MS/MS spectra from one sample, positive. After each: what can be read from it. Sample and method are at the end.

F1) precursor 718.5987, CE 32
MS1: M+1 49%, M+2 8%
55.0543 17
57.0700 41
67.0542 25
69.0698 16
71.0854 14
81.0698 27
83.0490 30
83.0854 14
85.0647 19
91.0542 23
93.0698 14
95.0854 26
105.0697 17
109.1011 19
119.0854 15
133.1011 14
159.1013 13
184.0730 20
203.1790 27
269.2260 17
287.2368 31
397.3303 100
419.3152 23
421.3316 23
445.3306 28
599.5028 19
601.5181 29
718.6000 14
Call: Ion formula probably C44H80NO6+. RT 9.3 min.
Annotated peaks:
55.0543 = C4H7+
57.0700 = C4H9+
67.0542 = C5H7+
69.0698 = C5H9+
71.0854 = C5H11+
81.0698 = C6H9+
83.0490 = C5H7O+
83.0854 = C6H11+
85.0647 = C5H9O+
91.0542 = C7H7+
93.0698 = C7H9+
95.0854 = C7H11+
105.0697 = C8H9+
109.1011 = C8H13+
119.0854 = C9H11+
133.1011 = C10H13+
159.1013 = C8H15O3+
184.0730 = C9H12O4+•
203.1790 = C15H23+
269.2260 = C20H29+
287.2368 = C20H31O+
397.3303 = C24H45O4+
419.3152 = C26H43O4+
421.3316 = C26H45O4+
445.3306 = C28H45O4+
599.5028 = C39H67O4+
601.5181 = C39H69O4+
718.6000 = C44H80NO6+ precursor

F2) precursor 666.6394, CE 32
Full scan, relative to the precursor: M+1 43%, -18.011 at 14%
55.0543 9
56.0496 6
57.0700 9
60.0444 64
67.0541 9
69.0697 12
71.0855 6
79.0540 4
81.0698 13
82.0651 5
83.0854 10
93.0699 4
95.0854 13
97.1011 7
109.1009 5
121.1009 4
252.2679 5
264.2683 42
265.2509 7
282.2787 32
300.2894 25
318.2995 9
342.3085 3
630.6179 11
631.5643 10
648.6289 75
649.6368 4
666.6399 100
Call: A weak lead: Cer 42:1;O3, C42H83NO4, [M+H]+. Confidence 0.53. RT 9.3 min.
Annotated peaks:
55.0543 = C4H7+
56.0496 = C3H6N+
57.0700 = C4H9+
60.0444 = C2H6NO+
67.0541 = C5H7+
69.0697 = C5H9+
71.0855 = C5H11+
79.0540 = C6H7+
81.0698 = C6H9+
82.0651 = C5H8N+
83.0854 = C6H11+
93.0699 = C7H9+
95.0854 = C7H11+
97.1011 = C7H13+
109.1009 = C8H13+
252.2679 = C17H34N+
264.2683 = C18H34N+
265.2509 = C18H33O+
282.2787 = C18H36NO+
300.2894 = C18H38NO2+
318.2995 = C18H40NO3+
630.6179 = C42H80NO2+ (loss of 2 H2O)
648.6289 = C42H82NO3+ (loss of H2O)
666.6399 = C42H84NO4+ precursor

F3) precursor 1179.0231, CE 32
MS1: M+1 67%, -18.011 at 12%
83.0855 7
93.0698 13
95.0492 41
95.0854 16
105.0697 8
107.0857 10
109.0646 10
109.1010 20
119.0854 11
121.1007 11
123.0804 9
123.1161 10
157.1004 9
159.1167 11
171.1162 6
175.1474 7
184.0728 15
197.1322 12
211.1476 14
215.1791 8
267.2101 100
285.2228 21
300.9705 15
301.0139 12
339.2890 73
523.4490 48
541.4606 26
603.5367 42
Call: Small ions: 171.1162 C13H15+, 159.1167 C12H15+, 157.1004 C12H13+, 119.0854 C9H11+, 109.1010 C8H13+, 107.0857 C8H11+, 105.0697 C8H9+, 95.0854 C7H11+, 93.0698 C7H9+, 83.0855 C6H11+. No formula scored well. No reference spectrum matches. RT 9.2 min.

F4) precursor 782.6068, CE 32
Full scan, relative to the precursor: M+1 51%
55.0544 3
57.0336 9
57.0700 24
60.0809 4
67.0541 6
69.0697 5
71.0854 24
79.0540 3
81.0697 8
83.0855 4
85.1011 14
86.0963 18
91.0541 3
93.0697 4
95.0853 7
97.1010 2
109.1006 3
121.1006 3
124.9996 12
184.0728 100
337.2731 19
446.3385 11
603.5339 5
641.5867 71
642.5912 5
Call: Ion formula probably C45H85NO7P+. Another ion of the same compound would help confirm this. Confidence 0.88. RT 9.1 min.
Annotated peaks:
57.0336 = C3H5O+
57.0700 = C4H9+
60.0809 = C3H10N+
67.0541 = C5H7+
69.0697 = C5H9+
71.0854 = C5H11+
81.0697 = C6H9+
85.1011 = C6H13+
86.0963 = C5H12N+
95.0853 = C7H11+
124.9996 = C2H6O4P+
184.0728 = C5H15NO4P+
337.2731 = C21H37O3+
446.3385 = C24H49NO4P+
603.5339 = C39H71O4+
641.5867 = C43H77O3+

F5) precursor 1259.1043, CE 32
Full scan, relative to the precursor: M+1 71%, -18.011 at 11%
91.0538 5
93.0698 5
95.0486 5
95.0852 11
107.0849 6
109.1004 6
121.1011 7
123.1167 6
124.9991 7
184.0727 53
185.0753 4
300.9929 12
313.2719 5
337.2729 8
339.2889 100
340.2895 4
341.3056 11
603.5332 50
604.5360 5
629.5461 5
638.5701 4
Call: Small ions: 109.1004 C8H13+, 107.0849 C8H11+, 95.0852 C7H11+, 93.0698 C7H9+. No formula scored well. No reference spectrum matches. RT 9.2 min.

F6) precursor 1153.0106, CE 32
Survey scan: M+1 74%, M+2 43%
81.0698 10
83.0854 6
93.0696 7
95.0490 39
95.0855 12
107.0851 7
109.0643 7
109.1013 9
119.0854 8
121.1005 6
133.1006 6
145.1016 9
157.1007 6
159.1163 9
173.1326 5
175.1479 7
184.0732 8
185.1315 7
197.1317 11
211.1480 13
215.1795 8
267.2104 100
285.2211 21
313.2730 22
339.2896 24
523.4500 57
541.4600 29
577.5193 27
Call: Small ions: 173.1326 C13H17+, 159.1163 C12H15+, 157.1007 C12H13+, 145.1016 C11H13+, 133.1006 C10H13+, 119.0854 C9H11+, 109.1013 C8H13+, 107.0851 C8H11+, 95.0855 C7H11+, 93.0696 C7H9+, 83.0854 C6H11+, 81.0698 C6H9+. No formula scored well. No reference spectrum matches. RT 9.2 min.

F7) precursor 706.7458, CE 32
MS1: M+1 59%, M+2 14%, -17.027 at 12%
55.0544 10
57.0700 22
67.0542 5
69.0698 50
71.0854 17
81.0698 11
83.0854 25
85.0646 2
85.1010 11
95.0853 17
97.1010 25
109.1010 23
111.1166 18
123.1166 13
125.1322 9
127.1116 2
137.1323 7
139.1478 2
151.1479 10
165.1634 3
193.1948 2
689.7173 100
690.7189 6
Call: Precursor loses NH3 to 689.7173. Small ions: 151.1479 C11H19+, 137.1323 C10H17+, 125.1322 C9H17+, 111.1166 C8H15+, 109.1010 C8H13+, 97.1010 C7H13+, 95.0853 C7H11+, 85.1010 C6H13+, 83.0854 C6H11+, 81.0698 C6H9+, 71.0854 C5H11+, 69.0698 C5H9+, 57.0700 C4H9+, 55.0544 C4H7+. No formula scored well. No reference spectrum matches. RT 9.3 min.

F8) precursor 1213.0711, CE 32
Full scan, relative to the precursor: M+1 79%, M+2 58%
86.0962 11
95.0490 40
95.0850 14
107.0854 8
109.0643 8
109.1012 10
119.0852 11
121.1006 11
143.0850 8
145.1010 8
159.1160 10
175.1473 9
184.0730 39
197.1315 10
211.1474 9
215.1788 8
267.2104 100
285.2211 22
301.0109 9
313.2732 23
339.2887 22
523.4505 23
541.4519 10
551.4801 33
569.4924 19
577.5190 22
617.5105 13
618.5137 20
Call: Small ions: 159.1160 C12H15+, 145.1010 C11H13+, 143.0850 C11H11+, 119.0852 C9H11+, 109.1012 C8H13+, 107.0854 C8H11+, 95.0850 C7H11+, 86.0962 C5H12N+. No formula scored well. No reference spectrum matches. RT 9.2 min.

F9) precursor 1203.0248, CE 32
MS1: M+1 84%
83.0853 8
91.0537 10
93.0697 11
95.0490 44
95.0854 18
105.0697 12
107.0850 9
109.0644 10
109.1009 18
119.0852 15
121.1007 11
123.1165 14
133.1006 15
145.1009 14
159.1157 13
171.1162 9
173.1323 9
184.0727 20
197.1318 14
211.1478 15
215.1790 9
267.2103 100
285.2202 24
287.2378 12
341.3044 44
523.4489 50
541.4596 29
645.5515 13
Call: Small ions: 173.1323 C13H17+, 171.1162 C13H15+, 145.1009 C11H13+, 133.1006 C10H13+, 119.0852 C9H11+, 109.1009 C8H13+, 107.0850 C8H11+, 105.0697 C8H9+, 95.0854 C7H11+, 93.0697 C7H9+, 91.0537 C7H7+, 83.0853 C6H11+. No formula scored well. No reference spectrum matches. RT 9.1 min.

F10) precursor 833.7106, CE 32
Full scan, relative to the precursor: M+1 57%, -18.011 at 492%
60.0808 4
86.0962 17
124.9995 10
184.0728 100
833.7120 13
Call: Ion C47H98N2O7P+, likely [M+H]+ of C47H97N2O7P; structure open. Confidence 0.88. RT 9.2 min.
Annotated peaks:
86.0962 = C5H12N+
124.9995 = C2H6O4P+
184.0728 = C5H15NO4P+
833.7120 = C47H98N2O7P+ precursor

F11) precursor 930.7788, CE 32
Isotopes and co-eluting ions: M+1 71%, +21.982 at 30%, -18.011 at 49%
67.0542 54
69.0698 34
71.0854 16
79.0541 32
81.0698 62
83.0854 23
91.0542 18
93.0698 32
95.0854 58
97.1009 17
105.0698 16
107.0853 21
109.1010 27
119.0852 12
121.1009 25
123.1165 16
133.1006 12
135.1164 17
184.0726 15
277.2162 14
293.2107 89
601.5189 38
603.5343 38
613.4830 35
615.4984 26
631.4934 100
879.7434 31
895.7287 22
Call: Ion formula probably C57H104NO8+. RT 9.3 min.
Annotated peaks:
67.0542 = C5H7+
69.0698 = C5H9+
71.0854 = C5H11+
79.0541 = C6H7+
81.0698 = C6H9+
83.0854 = C6H11+
91.0542 = C7H7+
93.0698 = C7H9+
95.0854 = C7H11+
97.1009 = C7H13+
105.0698 = C8H9+
107.0853 = C8H11+
109.1010 = C8H13+
119.0852 = C9H11+
133.1006 = C10H13+
135.1164 = C10H15+
184.0726 = C9H12O4+•
277.2162 = C18H29O2+
293.2107 = C18H29O3+
601.5189 = C39H69O4+
603.5343 = C39H71O4+
613.4830 = C39H65O5+
615.4984 = C39H67O5+
631.4934 = C39H67O6+

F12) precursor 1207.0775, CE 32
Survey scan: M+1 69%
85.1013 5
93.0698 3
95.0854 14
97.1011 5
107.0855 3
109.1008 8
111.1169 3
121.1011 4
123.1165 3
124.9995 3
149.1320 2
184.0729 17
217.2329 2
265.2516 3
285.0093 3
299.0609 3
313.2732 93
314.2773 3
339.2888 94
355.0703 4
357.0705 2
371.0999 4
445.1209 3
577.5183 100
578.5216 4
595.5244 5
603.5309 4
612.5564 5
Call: Ion formula C74H144NO10+; adduct and structure open. Likely class: Glycerolipids. Another ion of the same compound would help confirm this. Confidence 0.98. RT 9.2 min.
Annotated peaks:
85.1013 = C6H13+
95.0854 = C7H11+
97.1011 = C7H13+
109.1008 = C8H13+
184.0729 = C9H12O4+•
313.2732 = C19H37O3+
339.2888 = C21H39O3+

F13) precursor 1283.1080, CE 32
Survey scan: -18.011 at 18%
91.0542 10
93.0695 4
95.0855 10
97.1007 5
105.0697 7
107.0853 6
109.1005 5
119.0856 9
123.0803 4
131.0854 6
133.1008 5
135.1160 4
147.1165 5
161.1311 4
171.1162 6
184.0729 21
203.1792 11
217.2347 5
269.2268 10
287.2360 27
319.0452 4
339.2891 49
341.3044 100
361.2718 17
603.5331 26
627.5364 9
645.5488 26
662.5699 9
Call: Ion formula probably C80H148NO10+. RT 9.1 min.
Annotated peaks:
91.0542 = C7H7+
93.0695 = C7H9+
95.0855 = C7H11+
97.1007 = C7H13+
105.0697 = C8H9+
107.0853 = C8H11+
109.1005 = C8H13+
119.0856 = C9H11+
131.0854 = C10H11+
133.1008 = C10H13+
147.1165 = C11H15+
171.1162 = C13H15+
184.0729 = C9H12O4+•
203.1792 = C15H23+
269.2268 = C20H29+
287.2360 = C20H31O+
319.0452 = C15H11O8+
339.2891 = C21H39O3+
341.3044 = C21H41O3+
361.2718 = C23H37O3+

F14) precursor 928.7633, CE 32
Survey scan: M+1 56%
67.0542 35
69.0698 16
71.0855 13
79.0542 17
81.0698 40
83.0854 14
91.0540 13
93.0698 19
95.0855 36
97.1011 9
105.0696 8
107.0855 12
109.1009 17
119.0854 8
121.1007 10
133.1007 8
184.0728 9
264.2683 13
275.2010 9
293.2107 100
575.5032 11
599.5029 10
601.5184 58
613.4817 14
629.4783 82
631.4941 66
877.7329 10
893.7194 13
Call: Ion formula probably C57H102NO8+. RT 9.2 min.
Annotated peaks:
67.0542 = C5H7+
69.0698 = C5H9+
71.0855 = C5H11+
79.0542 = C6H7+
81.0698 = C6H9+
83.0854 = C6H11+
91.0540 = C7H7+
93.0698 = C7H9+
95.0855 = C7H11+
97.1011 = C7H13+
105.0696 = C8H9+
107.0855 = C8H11+
109.1009 = C8H13+
119.0854 = C9H11+
133.1007 = C10H13+
264.2683 = C18H34N+
275.2010 = C18H27O2+
293.2107 = C18H29O3+
575.5032 = C37H67O4+
599.5029 = C39H67O4+
601.5184 = C39H69O4+
613.4817 = C39H65O5+
629.4783 = C39H65O6+
631.4941 = C39H67O6+
877.7329 = C53H99NO8+•
893.7194 = C57H97O7+ (loss of H2O + NH3)

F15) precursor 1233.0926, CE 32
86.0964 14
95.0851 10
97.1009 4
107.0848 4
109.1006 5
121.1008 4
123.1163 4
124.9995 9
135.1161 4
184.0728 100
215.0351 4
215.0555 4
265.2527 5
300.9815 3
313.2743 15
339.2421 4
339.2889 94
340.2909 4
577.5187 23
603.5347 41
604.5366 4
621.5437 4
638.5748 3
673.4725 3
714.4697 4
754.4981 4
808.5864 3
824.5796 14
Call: Small ions: 95.0851 C7H11+, 86.0964 C5H12N+. No formula scored well. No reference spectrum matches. RT 9.2 min.

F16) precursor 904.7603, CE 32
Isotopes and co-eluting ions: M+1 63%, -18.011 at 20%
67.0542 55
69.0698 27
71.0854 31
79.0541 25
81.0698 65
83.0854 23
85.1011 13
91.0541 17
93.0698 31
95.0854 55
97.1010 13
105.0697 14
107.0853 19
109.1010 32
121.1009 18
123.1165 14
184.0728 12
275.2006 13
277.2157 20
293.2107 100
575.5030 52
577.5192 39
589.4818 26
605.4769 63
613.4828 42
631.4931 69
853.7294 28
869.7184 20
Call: Ion C55H102NO8+, likely [M+NH4]+ of C55H98O8; structure open. Likely class: Glycerolipids. Confidence 0.92. RT 9.3 min.
Annotated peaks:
67.0542 = C5H7+
69.0698 = C5H9+
71.0854 = C5H11+
79.0541 = C6H7+
81.0698 = C6H9+
83.0854 = C6H11+
85.1011 = C6H13+
91.0541 = C7H7+
93.0698 = C7H9+
95.0854 = C7H11+
97.1010 = C7H13+
105.0697 = C8H9+
107.0853 = C8H11+
109.1010 = C8H13+
184.0728 = C9H12O4+•
275.2006 = C18H27O2+
277.2157 = C18H29O2+
293.2107 = C18H29O3+
575.5030 = C37H67O4+
577.5192 = C37H69O4+
589.4818 = C37H65O5+
605.4769 = C37H65O6+
631.4931 = C39H67O6+
869.7184 = C55H97O7+ (loss of H2O + NH3)

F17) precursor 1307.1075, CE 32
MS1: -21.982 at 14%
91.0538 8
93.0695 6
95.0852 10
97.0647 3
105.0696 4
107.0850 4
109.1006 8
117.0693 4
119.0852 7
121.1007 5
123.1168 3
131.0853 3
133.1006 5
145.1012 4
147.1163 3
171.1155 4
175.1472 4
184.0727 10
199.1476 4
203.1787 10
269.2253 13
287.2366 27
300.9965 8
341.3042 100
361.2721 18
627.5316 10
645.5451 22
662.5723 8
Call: Ion formula probably C82H148NO10+. RT 9.1 min.
Annotated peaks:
91.0538 = C7H7+
93.0695 = C7H9+
95.0852 = C7H11+
107.0850 = C8H11+
109.1006 = C8H13+
119.0852 = C9H11+
133.1006 = C10H13+
171.1155 = C13H15+
203.1787 = C15H23+
269.2253 = C20H29+
287.2366 = C20H31O+
341.3042 = C21H41O3+
361.2721 = C23H37O3+

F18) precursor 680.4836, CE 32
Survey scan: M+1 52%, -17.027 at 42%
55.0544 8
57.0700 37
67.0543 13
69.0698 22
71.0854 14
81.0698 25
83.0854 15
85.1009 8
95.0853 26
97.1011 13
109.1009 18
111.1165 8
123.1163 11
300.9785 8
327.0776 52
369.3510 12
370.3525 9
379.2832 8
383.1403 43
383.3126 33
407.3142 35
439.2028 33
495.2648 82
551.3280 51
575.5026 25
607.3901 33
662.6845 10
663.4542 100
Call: Precursor loses NH3 to 663.4542. Small ions: 111.1165 C8H15+, 109.1009 C8H13+, 97.1011 C7H13+, 95.0853 C7H11+, 85.1009 C6H13+, 83.0854 C6H11+, 81.0698 C6H9+, 71.0854 C5H11+, 69.0698 C5H9+, 67.0543 C5H7+, 57.0700 C4H9+, 55.0544 C4H7+. Ranked ion formulas (unconfirmed): C42H67NO4P+ (100% of fragment height). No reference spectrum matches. RT 9.3 min.

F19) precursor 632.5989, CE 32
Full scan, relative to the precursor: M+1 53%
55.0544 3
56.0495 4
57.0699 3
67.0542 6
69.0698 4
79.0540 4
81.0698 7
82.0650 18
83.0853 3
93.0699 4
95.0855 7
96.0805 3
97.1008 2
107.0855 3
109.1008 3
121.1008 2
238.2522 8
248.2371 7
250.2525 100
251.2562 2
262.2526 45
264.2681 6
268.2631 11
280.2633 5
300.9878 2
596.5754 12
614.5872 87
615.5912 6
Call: A weak lead: Cer 41:3;O2, C41H77NO3, [M+H]+. Confidence 0.57. RT 9.1 min.
Annotated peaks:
56.0495 = C3H6N+
67.0542 = C5H7+
69.0698 = C5H9+
81.0698 = C6H9+
82.0650 = C5H8N+
95.0855 = C7H11+
238.2522 = C16H32N+
248.2371 = C17H30N+
250.2525 = C17H32N+
262.2526 = C18H32N+
264.2681 = C18H34N+
268.2631 = C17H34NO+
280.2633 = C18H34NO+
596.5754 = C41H74NO+ (loss of 2 H2O)
614.5872 = C41H76NO2+ (loss of H2O)

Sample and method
Organism or sample type: Mus musculus
Acquired on: Thermo Q Exactive HF hybrid Orbitrap
Material: liver
Medium: standard chow diet
Project: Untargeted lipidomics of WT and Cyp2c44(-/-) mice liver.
